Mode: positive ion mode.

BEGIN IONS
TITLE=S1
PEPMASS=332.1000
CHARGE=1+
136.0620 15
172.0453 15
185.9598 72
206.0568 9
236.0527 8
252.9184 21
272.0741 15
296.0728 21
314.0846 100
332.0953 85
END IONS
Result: Small ions: 136.0620 C5H6N5+. tR 19 s.

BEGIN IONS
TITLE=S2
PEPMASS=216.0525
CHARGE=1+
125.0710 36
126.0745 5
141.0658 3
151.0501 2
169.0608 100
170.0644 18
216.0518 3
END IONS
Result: Ion formula probably C8H11N2O3S+. What was isolated is the M+1 isotope of that ion. tR 28 s.

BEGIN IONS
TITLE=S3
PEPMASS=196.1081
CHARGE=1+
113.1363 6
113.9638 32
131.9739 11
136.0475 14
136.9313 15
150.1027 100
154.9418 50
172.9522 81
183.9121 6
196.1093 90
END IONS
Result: Likely formula C9H13N3O2 ([M+H]+, ion C9H14N3O2+). tR 40 s.

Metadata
Organism: Mus musculus
Mass spectrometer: Q Exactive
Study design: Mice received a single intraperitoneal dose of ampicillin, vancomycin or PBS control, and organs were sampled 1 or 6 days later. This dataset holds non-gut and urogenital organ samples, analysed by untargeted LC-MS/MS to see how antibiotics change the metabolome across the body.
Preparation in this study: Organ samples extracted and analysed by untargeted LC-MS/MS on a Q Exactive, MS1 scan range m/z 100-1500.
Run details: sex: female; material: brain
Data set: ABX 3D Mouse Plates 22-28
Repository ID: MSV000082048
